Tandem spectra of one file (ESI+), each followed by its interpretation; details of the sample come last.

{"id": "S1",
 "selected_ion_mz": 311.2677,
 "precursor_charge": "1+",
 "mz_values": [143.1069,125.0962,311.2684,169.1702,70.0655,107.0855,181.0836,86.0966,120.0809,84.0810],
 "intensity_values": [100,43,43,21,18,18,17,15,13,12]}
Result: By mass alone: 169.1702 C10H21N2+, 107.0855 C8H11+, 86.0966 C5H12N+, 84.0810 C5H10N+, 70.0655 C4H8N+. Tentative formulas, best first: C18H35N2O2+ (84% of fragment height). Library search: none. tR 1.1 min.

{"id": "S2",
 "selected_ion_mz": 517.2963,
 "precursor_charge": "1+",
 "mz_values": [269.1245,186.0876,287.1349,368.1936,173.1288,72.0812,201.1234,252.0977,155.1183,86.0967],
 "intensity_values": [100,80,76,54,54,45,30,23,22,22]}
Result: [M+H]+ of C22H40N6O8; a weak lead is CC(C)CC(NC(=O)C(NC(=O)C(NC(=O)C(CC(N)=O)NC(=O)C(C)N)C(C)O)C(C)C)C(=O)O or something close to it. Class: Carboxylic acids and derivatives. tR 2.0 min.
Possible structures for C22H40N6O8 [M+H]+ (probability): CC(C)CC(NC(=O)C(NC(=O)C(NC(=O)C(CC(N)=O)NC(=O)C(C)N)C(C)O)C(C)C)C(=O)O (11%); not listed (89%)
Annotated peaks: m/z 72.0812 C4H10N+; m/z 86.0967 C5H12N+; m/z 155.1183 C8H15N2O+; m/z 173.1288 C8H17N2O2+; m/z 186.0876 C7H12N3O3+; m/z 201.1234 C9H17N2O3+; m/z 252.0977 C11H14N3O4+; m/z 287.1349 C11H19N4O5+; m/z 368.1936 C16H26N5O5+

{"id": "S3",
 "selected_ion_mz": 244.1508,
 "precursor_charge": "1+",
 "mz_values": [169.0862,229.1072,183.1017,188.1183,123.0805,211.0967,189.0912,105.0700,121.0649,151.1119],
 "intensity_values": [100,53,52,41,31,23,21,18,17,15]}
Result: Formula: undetermined. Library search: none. tR 2.2 min.

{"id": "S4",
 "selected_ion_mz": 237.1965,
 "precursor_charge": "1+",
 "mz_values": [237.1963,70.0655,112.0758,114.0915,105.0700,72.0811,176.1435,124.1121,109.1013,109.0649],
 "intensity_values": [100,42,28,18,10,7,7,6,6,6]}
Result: Ion formula probably C14H25N2O+. tR 2.0 min.
Annotated peaks: m/z 70.0655 C4H8N+; m/z 72.0811 C4H10N+; m/z 105.0700 C8H9+; m/z 109.0649 C7H9O+; m/z 109.1013 C8H13+; m/z 112.0758 C6H10NO+; m/z 114.0915 C6H12NO+; m/z 124.1121 C8H14N+; m/z 176.1435 C12H18N+ loss of C2H7NO; m/z 237.1963 C14H25N2O+ precursor

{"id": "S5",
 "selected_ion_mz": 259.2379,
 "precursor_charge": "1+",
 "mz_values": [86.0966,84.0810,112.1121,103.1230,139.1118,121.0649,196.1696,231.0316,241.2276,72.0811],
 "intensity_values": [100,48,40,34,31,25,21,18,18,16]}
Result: Ion formula probably C14H31N2O2+. tR 1.2 min.
Annotated peaks: m/z 72.0811 C4H10N+; m/z 84.0810 C5H10N+; m/z 86.0966 C5H12N+; m/z 103.1230 C5H15N2+; m/z 112.1121 C7H14N+; m/z 121.0649 C8H9O+; m/z 139.1118 C9H15O+; m/z 196.1696 C12H22NO+ loss of C2H9NO; m/z 241.2276 C14H29N2O+ loss of H2O

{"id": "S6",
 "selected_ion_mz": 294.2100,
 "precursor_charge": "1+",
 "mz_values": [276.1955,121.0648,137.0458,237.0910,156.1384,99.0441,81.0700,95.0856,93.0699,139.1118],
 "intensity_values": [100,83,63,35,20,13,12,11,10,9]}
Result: By mass alone: 93.0699 C7H9+, 81.0700 C6H9+. Formula: undetermined. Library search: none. tR 2.9 min.

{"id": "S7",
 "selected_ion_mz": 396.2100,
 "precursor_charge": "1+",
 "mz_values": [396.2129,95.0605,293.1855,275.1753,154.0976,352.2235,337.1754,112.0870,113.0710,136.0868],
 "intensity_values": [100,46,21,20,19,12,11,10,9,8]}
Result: Ion formula probably C19H30N3O6+. tR 2.1 min.
Annotated peaks: m/z 95.0605 C5H7N2+; m/z 112.0870 C5H10N3+; m/z 113.0710 C5H9N2O+; m/z 136.0868 C7H10N3+; m/z 154.0976 C7H12N3O+; m/z 275.1753 C16H23N2O2+; m/z 293.1855 C16H25N2O3+; m/z 337.1754 C17H25N2O5+ loss of C2H5NO; m/z 352.2235 C18H30N3O4+ loss of CO2; m/z 396.2129 C19H30N3O6+ precursor

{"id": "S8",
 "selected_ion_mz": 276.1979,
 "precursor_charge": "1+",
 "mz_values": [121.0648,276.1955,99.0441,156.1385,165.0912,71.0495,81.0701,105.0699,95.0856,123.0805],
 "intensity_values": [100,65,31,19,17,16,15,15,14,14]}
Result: By mass alone: 81.0701 C6H9+, 71.0495 C4H7O+. Formula: undetermined. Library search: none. tR 2.9 min.

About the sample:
Organism or sample type: Homo sapiens
Instrument: Q Exactive
Preparation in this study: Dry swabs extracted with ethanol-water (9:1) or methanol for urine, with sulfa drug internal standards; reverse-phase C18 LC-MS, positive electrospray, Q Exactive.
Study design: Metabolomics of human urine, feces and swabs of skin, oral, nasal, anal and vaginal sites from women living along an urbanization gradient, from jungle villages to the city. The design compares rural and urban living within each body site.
Clinical group: healthy
Material: vagina
Extract: ethanol-water (9:1)
Method: C18 positive ESI, Q Exactive
Study: Amerindians UrbanizationGradient
